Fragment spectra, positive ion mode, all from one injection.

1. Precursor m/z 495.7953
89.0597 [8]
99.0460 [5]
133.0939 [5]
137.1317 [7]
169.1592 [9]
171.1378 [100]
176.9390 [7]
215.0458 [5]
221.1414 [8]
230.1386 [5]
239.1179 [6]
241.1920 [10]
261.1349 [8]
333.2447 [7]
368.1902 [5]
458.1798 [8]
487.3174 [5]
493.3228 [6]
Small ions: 169.1592 C11H21O+, 137.1317 C10H17+, 89.0597 C4H9O2+. Eluted at 309 s.

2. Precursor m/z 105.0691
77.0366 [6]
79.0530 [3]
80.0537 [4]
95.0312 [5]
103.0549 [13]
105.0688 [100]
Ion formula probably C8H9+. This scan alone may not settle the call. Eluted at 77 s.

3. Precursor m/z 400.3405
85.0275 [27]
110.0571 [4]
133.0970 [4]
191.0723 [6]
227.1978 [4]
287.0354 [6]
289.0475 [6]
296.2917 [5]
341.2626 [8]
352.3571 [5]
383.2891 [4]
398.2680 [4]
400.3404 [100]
Ion formula probably C23H46NO4+. Eluted at 436 s.

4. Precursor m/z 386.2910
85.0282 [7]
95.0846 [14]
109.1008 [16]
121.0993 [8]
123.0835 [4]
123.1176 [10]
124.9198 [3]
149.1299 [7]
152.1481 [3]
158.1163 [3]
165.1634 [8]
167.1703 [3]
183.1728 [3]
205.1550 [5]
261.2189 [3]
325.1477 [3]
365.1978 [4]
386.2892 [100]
Ion formula probably C21H40NO5+. Eluted at 316 s.

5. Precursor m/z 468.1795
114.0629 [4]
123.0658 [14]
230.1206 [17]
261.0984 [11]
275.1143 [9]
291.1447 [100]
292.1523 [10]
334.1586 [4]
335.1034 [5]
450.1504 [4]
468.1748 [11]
Ion C20H27N4O9+, likely [M+H]+ of C20H26N4O9; structure open. The selected precursor is its M+1 isotope peak. Estimated probability 0.84. Eluted at 137 s.

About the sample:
Species: Homo sapiens
Instrument: maXis
Study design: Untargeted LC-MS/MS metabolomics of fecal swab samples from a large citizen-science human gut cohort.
Clinical group: unhealthy (not otherwise specified)
Extract: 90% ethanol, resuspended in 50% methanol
Material: feces
Project: AmericanGut3K dataset
